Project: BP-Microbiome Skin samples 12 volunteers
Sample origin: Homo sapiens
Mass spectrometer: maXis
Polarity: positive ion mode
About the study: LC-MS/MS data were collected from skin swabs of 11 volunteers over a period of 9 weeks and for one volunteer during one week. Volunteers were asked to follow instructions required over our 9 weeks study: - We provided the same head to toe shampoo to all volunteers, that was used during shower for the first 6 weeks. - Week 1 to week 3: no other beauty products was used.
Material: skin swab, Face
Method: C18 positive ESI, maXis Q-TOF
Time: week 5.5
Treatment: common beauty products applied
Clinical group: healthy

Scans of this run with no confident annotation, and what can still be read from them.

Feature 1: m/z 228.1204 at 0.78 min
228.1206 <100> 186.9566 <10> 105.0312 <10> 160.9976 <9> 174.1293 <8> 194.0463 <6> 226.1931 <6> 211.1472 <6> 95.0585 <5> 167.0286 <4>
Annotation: The ion is C9H19NNaO4+. This ion alone may not settle the call.

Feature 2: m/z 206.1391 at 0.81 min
206.1397 <100>(precursor) 188.1272 <15>(C9H18NO3+ (H2O lost)) 102.0555 <9>(C4H8NO2+ (C5H12O2 lost)) 76.0751 <7>(C3H10NO+ (C6H10O3 lost)) 170.1190 <5> 103.0738 <4>(C5H11O2+ (C4H9NO2 lost)) 114.8932 <2> 104.0786 <2> 113.0540 <2> 159.8921 <2>
171.1152 <2> 103.0542 <2>(C8H7+ (CH13NO4 lost)) 115.0786 <2> 95.0472 <2>
Annotation: Tentatively Dexpanthenol, CC(C)(CO)C(O)C(=O)NCCCO (C9H19NO4, [M+H]+).
Candidates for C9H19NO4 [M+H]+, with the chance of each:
56% Dexpanthenol, CC(C)(CO)C(O)C(=O)NCCCO
44% none of these

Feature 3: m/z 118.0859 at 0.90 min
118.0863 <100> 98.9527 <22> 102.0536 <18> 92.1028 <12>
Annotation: Ion formula probably C5H12NO2+.

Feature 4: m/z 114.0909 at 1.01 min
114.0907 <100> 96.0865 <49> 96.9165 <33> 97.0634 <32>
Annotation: Ion formula probably C6H12NO+.

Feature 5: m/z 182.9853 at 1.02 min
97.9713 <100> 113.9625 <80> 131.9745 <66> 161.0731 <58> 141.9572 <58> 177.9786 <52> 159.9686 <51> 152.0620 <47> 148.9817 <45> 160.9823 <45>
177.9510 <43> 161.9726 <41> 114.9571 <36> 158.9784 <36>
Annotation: Likely inorganic or metal-containing ion. This scan alone may not settle the call.

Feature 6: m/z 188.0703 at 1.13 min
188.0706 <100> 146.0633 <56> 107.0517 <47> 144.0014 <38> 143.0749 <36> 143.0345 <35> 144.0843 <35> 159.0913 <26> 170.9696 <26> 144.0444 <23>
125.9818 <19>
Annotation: The ion is C11H10NO2+. This scan alone may not settle the call. Some main peaks are unassigned, so the spectrum may be mixed.

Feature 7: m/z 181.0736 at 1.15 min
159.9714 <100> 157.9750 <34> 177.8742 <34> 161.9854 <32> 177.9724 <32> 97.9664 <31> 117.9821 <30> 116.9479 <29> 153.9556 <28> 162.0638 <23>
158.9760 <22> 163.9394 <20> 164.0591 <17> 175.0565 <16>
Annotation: Likely inorganic or metal-containing ion. This scan alone may not settle the call.

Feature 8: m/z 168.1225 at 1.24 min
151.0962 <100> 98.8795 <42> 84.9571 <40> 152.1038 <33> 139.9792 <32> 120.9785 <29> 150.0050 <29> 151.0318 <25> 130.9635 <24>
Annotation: Ion formula probably C6H18NO4+. This ion alone may not settle the call. Some main peaks are unassigned, so the spectrum may be mixed.

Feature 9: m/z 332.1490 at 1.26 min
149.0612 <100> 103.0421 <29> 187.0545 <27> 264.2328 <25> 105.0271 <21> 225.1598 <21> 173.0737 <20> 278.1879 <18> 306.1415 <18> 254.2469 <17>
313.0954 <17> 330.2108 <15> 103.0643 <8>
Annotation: Ion formula probably C18H22NO5+. This scan alone may not settle the call. Some main peaks are unassigned, so the spectrum may be mixed.

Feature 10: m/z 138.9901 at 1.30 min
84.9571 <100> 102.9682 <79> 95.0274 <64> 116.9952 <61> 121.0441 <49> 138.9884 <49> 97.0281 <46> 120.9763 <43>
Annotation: Reads as calcium adduct ion (CaCH7O5+). This scan alone may not settle the call.

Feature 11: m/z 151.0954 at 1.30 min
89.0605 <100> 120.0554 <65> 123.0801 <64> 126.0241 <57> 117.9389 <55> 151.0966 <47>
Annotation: The ion is C6H15O4+. This scan alone may not settle the call.

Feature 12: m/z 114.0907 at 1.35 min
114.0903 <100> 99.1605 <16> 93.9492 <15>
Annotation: The ion is C6H12NO+. This scan alone may not settle the call.

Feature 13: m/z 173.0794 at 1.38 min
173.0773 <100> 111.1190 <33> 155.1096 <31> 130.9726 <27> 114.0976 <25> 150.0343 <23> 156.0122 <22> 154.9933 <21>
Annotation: Ion formula probably C6H14NaO4+. This ion alone may not settle the call. Some main peaks are unassigned, so the spectrum may be mixed.

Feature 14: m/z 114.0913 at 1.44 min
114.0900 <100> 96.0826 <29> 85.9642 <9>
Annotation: The ion is C6H12NO+. This scan alone may not settle the call.

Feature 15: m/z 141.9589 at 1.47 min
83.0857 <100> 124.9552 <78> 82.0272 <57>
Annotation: Ion formula probably C4NO3S+. This ion alone may not settle the call.

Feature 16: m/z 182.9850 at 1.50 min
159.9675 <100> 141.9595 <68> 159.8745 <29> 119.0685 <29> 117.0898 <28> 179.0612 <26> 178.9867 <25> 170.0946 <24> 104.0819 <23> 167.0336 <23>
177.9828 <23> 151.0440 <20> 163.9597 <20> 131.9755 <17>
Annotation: Likely inorganic or metal-containing ion. This scan alone may not settle the call.

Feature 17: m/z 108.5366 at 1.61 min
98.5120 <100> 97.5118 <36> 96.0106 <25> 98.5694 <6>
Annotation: Likely inorganic or metal-containing ion. This scan alone may not settle the call.

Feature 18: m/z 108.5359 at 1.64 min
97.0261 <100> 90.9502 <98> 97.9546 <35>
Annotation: Likely inorganic or metal-containing ion. This scan alone may not settle the call.

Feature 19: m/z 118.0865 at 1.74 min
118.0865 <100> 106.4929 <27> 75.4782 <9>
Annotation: Ion formula probably C5H12NO2+. This scan alone may not settle the call.

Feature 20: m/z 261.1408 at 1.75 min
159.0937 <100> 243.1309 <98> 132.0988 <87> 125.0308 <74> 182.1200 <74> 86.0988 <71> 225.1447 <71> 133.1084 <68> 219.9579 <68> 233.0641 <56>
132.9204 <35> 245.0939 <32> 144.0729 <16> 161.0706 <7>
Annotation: Precursor loses H2O to 243.1309, C5H7NO3 to 132.0988.

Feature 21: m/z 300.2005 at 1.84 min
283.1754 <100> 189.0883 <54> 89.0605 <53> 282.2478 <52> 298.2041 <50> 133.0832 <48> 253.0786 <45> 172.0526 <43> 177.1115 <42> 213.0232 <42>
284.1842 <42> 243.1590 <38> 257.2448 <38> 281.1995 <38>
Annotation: The ion is C12H30NO7+. This scan alone may not settle the call. Some main peaks are unassigned, so the spectrum may be mixed.

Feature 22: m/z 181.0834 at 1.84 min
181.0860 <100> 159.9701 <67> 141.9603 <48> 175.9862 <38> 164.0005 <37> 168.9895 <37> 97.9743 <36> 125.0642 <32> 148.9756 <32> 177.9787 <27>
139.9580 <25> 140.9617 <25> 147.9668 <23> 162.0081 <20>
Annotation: Likely inorganic or metal-containing ion. This scan alone may not settle the call.

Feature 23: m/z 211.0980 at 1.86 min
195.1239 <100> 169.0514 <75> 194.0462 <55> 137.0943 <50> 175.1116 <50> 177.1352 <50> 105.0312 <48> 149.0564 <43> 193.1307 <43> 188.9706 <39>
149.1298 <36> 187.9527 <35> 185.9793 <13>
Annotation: Ion formula probably C11H15O4+. This scan alone may not settle the call. Some main peaks are unassigned, so the spectrum may be mixed.

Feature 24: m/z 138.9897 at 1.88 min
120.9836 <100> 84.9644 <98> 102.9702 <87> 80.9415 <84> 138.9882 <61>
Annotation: Reads as calcium adduct ion (CaCH7O5+). This scan alone may not settle the call.

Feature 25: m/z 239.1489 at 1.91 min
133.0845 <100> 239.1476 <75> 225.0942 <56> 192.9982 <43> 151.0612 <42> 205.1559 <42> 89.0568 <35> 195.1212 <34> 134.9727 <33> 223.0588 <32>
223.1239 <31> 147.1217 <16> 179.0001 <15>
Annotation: The ion is C10H23O6+. This scan alone may not settle the call. Some main peaks are unassigned, so the spectrum may be mixed.

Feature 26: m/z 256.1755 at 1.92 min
239.1502 <100>(C10H23O6+ (NH3 lost)) 133.0870 <18>(C6H13O3+ (*CCOCCOCCO)) 240.1511 <17> 97.1010 <8>(C7H13+ (C3H13NO6 lost)) 85.1019 <7>(C6H13+ (C4H13NO6 lost)) 134.0908 <7> 205.0847 <7> 89.0586 <7>(C4H9O2+ (*CCOCCO)) 195.1167 <6> 212.9129 <5>
118.0922 <5> 141.0868 <5> 238.7647 <5> 165.0561 <4>
Annotation: [M+NH4]+ of C10H22O6, probably pentaethylene glycol, OCCOCCOCCOCCOCCO. This scan alone may not settle the call.
Candidates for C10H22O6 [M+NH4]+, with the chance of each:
82% pentaethylene glycol, OCCOCCOCCOCCOCCO
18% none of these

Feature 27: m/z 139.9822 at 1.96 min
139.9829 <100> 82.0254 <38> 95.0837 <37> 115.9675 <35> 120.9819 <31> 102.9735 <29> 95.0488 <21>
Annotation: Likely inorganic or metal-containing ion. This scan alone may not settle the call.

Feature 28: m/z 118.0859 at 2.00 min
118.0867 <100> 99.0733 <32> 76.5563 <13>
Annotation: Ion formula probably C5H12NO2+. This scan alone may not settle the call.

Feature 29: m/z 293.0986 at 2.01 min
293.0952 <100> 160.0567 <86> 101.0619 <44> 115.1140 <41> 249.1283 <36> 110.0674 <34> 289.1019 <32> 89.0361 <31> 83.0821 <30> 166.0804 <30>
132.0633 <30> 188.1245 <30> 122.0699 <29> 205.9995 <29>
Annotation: Ion formula probably C10H17N2O8+.
